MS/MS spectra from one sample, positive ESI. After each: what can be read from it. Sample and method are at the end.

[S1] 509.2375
- ++++, over 70%: 509.2356 [C24H38NaO10+ (precursor)]
- +++, 30 to 70%: 465.2471 [C23H38NaO8+ loss of CO2]
- ++, 10 to 30%: 287.0376 [C9H12NaO9+] 289.0528 [C9H14NaO9+] 331.2610 [C20H36NaO2+ loss of C4H2O8] 491.2251 [C24H36NaO9+ loss of H2O]
- +, up to 10%: 53.0620 67.0772 171.1074 201.0374 [C6H10NaO6+] 203.0535 [C6H12NaO6+] 329.2447 [C20H34NaO2+ loss of C4H4O8] 466.8683
ID: Best ion formula, uncertain: C24H38NaO10+. A better scan would help confirm this. (p = 0.77). Observed at 6.2 min.

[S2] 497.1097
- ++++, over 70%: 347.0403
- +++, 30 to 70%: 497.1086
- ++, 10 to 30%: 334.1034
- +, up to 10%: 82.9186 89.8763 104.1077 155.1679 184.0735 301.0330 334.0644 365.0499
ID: Formula candidates: C21H22N4NaO7S+ (score 0.09, explains 88%). Observed at 6.5 min.

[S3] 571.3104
- ++++, over 70%: 571.3099 [C27H48NaO11+ (precursor)]
- +++, 30 to 70%: 527.3198 [C26H48NaO9+ loss of CO2]
- ++, 10 to 30%: 323.2553 [C18H36NaO3+] 485.3065
- +, up to 10%: 57.0647 67.0091 82.9255 91.9349 149.1053 157.8091 161.8041 181.0532 259.0778 334.0791 334.1163 334.1392 431.4489 462.4935 503.5793 509.3081 [C26H46NaO8+ loss of CH2O3]
ID: Best ion formula, uncertain: C27H48NaO11+. A better scan would help confirm this. (p = 0.70). Observed at 6.5 min.

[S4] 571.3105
- ++++, over 70%: 571.3110 [C27H48NaO11+ (precursor)]
- +++, 30 to 70%: 527.3196 [C26H48NaO9+ loss of CO2]
- ++, 10 to 30%: 323.2557 [C18H36NaO3+] 553.2352
- +, up to 10%: 52.8931 82.9281 104.9212 161.1104 173.0131 201.0065 244.9979 261.0267 289.0518 305.2463 334.0677 334.1050 334.1571 485.3074 [C24H46NaO8+ loss of C3H2O3] 509.2487 527.2527
ID: Best ion formula, uncertain: C27H48NaO11+. A better scan would help confirm this. (p = 0.58). Observed at 6.5 min.

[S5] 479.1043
- ++++, over 70%: 127.0393 [C6H7O3+]
- ++, 10 to 30%: 69.0343 [C4H5O+] 81.0342 [C5H5O+] 85.0290 [C4H5O2+] 109.0290 [C6H5O2+] 189.0398 [C7H9O6+] 213.0399 [C9H9O6+] 273.0600 [C11H13O8+] 303.0503 [C15H11O7+ loss of C3H12O8] 461.0931 [C18H21O14+ loss of H2O]
- +, up to 10%: 83.0500 [C5H7O+] 87.0085 [C3H3O3+] 97.0291 [C5H5O2+] 99.0446 [C5H7O2+] 105.0186 [C3H5O4+] 111.0444 [C6H7O2+] 125.0238 129.0183 139.0387 145.0496 [C6H9O4+] 159.0294 169.0497 [C8H9O4+] 171.0290 187.0605 [C8H11O5+] 231.0504 [C9H11O7+] 235.0600 253.0719 255.0503 [C11H11O7+]
ID: Likely formula C18H22O15 ([M+H]+, ion C18H23O15+). (p = 0.76). Observed at 6.5 min.

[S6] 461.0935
- ++++, over 70%: 127.0393 [C6H7O3+]
- +++, 30 to 70%: 85.0290 [C4H5O2+] 109.0288 [C6H5O2+]
- ++, 10 to 30%: 69.0342 [C4H5O+] 81.0343 [C5H5O+] 97.0290 [C5H5O2+] 99.0446 [C5H7O2+] 171.0293 [C7H7O5+] 189.0396 [C7H9O6+] 213.0390 [C9H9O6+]
- +, up to 10%: 87.0085 103.0395 [C4H7O3+] 111.0448 [C6H7O2+] 145.0495 [C6H9O4+] 151.0395 [C8H7O3+] 176.9693 193.0496 [C10H9O4+] 217.0490 231.0494 [C9H11O7+] 235.0611 [C12H11O5+] 257.0445 285.0760 [C16H13O5+ loss of C2H8O9] 334.0930 334.1260 339.0706 [C15H15O9+ loss of C3H6O5] 373.1157 443.0826 [C18H19O13+ loss of H2O] 461.0948 [C18H21O14+ (precursor)]
ID: Best ion formula, uncertain: C18H21O14+. (p = 0.75). Observed at 6.5 min.

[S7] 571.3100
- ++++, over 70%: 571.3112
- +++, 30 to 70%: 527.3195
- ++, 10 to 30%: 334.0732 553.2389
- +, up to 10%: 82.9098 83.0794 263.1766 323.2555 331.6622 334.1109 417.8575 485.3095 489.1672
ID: Best ion formula, uncertain: C27H48NaO11+. A better scan would help confirm this. Observed at 6.5 min.

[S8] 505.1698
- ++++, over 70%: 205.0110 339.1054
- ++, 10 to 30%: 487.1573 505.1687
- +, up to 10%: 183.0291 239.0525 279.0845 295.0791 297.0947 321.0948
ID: Formula candidates: C23H30NaO11+ (score 0.56, explains 90%). Top candidate: [M+Na]+ of C23H30O11. Assuming C23H30NaO11+: fragment formulas: 487.1573 C23H28NaO10+, 339.1054 C14H20NaO8+, 279.0845 C12H16NaO6+, 205.0110 C8H6NaO5+, 183.0291 C8H7O5+. Observed at 6.6 min.

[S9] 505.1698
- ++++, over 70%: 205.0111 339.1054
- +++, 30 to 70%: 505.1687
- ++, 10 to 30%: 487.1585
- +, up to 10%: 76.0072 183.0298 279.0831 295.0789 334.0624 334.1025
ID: Formula candidates: C24H26N4NaO7+ (score 0.10, explains 96%). Observed at 6.6 min.

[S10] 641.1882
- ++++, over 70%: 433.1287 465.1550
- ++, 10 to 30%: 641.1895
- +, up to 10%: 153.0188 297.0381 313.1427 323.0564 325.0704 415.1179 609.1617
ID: Neutral losses: C6H8O6 to 465.1550. Formula candidates: C32H33O14+ (score 0.66, explains 94%). Top candidate: [M+H]+ of C32H32O14. Assuming C32H33O14+: fragment formulas: 465.1550 C26H25O8+, 433.1287 C25H21O7+, 415.1179 C25H19O6+, 325.0704 C18H13O6+. Observed at 6.6 min.

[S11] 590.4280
- ++++, over 70%: 89.0604 133.0862
- +++, 30 to 70%: 291.2326 [C19H31O2+]
- ++, 10 to 30%: 71.0863 [C5H11+] 85.1018 [C6H13+] 87.0448 [C4H7O2+] 121.0648 [C8H9O+] 165.0912 [C10H13O2+] 177.1124 247.2060 [C17H27O+] 334.0632 334.1024 573.4020 [C31H57O9+ loss of NH3]
- +, up to 10%: 57.0707 [C4H9+] 177.8280 209.1184 [C12H17O3+] 294.2986
ID: Tentatively CCCCCCCCCc1ccc(OCCOCCOCCOCCOCCOCCOCCOCCO)cc1 or a related isomer (C31H56O9, [M+NH4]+). (p = 0.53). Observed at 6.6 min.
Possible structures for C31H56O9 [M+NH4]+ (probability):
CCCCCCCCCc1ccc(OCCOCCOCCOCCOCCOCCOCCOCCO)cc1 0.42
CCCCCCC(C)(C)c1ccc(OCCOCCOCCOCCOCCOCCOCCOCCO)cc1 0.07
CCC(C)CCC(CC)c1ccc(OCCOCCOCCOCCOCCOCCOCCOCCO)cc1 0.03
other 0.48

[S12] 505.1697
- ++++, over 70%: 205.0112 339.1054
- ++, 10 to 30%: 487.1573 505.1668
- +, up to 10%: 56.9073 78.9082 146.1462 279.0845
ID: Formula candidates: C23H30NaO11+ (score 0.38, explains 81%). Observed at 6.7 min.

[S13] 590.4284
- ++++, over 70%: 89.0604 133.0861
- +++, 30 to 70%: 247.2052 [C17H27O+] 291.2322 [C19H31O2+]
- ++, 10 to 30%: 71.0862 [C5H11+] 85.1019 [C6H13+] 87.0447 [C4H7O2+] 121.0651 [C8H9O+] 165.0915 [C10H13O2+] 177.1125 334.0667 447.2569 573.3996 [C31H57O9+ loss of NH3]
- +, up to 10%: 54.0664 54.9398 57.0708 [C4H9+] 82.9077 89.8731 108.8925 147.0807 [C10H11O+] 176.8015 209.1184 [C12H17O3+] 271.2011 334.1356 429.0791 571.7109
ID: Tentatively CCCCCCCCCc1ccc(OCCOCCOCCOCCOCCOCCOCCOCCO)cc1 or a related isomer (C31H56O9, [M+NH4]+). Class: Phenol ethers. (p = 0.52). Observed at 6.7 min.
Possible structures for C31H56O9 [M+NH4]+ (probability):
CCCCCCCCCc1ccc(OCCOCCOCCOCCOCCOCCOCCOCCO)cc1 0.42
CCCCCCC(C)(C)c1ccc(OCCOCCOCCOCCOCCOCCOCCOCCO)cc1 0.07
CCC(C)CCC(CC)c1ccc(OCCOCCOCCOCCOCCOCCOCCOCCO)cc1 0.03
other 0.48

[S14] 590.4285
- ++++, over 70%: 89.0603 133.0863
- +++, 30 to 70%: 71.0864 [C5H11+] 291.2326 [C19H31O2+]
- ++, 10 to 30%: 85.1018 [C6H13+] 87.0449 [C4H7O2+] 121.0652 [C8H9O+] 131.0706 [C6H11O3+] 165.0912 [C10H13O2+] 177.1121 247.2054 [C17H27O+] 334.0834 334.1246 447.2585 [C22H39O9+ loss of C9H21N] 573.4006 [C31H57O9+ loss of NH3]
- +, up to 10%: 57.0706 [C4H9+] 97.8665 209.1177 [C12H17O3+] 221.1387 276.0315 389.1181 421.1150 446.6838
ID: Tentatively CCCCCCCCCc1ccc(OCCOCCOCCOCCOCCOCCOCCOCCO)cc1 or a related isomer (C31H56O9, [M+NH4]+). Class: Phenol ethers. (p = 0.52). Observed at 6.7 min.
Possible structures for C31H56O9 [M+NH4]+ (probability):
CCCCCCCCCc1ccc(OCCOCCOCCOCCOCCOCCOCCOCCO)cc1 0.42
CCCCCCC(C)(C)c1ccc(OCCOCCOCCOCCOCCOCCOCCOCCO)cc1 0.07
CCC(C)CCC(CC)c1ccc(OCCOCCOCCOCCOCCOCCOCCOCCO)cc1 0.03
other 0.48

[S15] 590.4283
- ++++, over 70%: 89.0603 133.0862
- +++, 30 to 70%: 71.0863 [C5H11+] 291.2325 [C19H31O2+]
- ++, 10 to 30%: 57.0708 [C4H9+] 85.1020 [C6H13+] 87.0446 [C4H7O2+] 121.0648 [C8H9O+] 165.0912 [C10H13O2+] 177.1114 247.2061 [C17H27O+] 334.0866 334.1301 573.4008 [C31H57O9+ loss of NH3]
- +, up to 10%: 104.9195 131.0708 [C6H11O3+] 147.0806 [C10H11O+] 221.1378 240.2351 263.0878 273.2227 [C19H29O+] 335.2549 447.2570 590.4365
ID: Tentatively CCCCCCCCCc1ccc(OCCOCCOCCOCCOCCOCCOCCOCCO)cc1 or a related isomer (C31H56O9, [M+NH4]+). Class: Phenol ethers. (p = 0.53). Observed at 6.7 min.
Possible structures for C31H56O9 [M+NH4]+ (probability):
CCCCCCCCCc1ccc(OCCOCCOCCOCCOCCOCCOCCOCCO)cc1 0.42
CCCCCCC(C)(C)c1ccc(OCCOCCOCCOCCOCCOCCOCCOCCO)cc1 0.07
CCC(C)CCC(CC)c1ccc(OCCOCCOCCOCCOCCOCCOCCOCCO)cc1 0.03
other 0.48

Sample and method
Species: Mentha x piperita
Mass spectrometer: Orbitrap Fusion
Sample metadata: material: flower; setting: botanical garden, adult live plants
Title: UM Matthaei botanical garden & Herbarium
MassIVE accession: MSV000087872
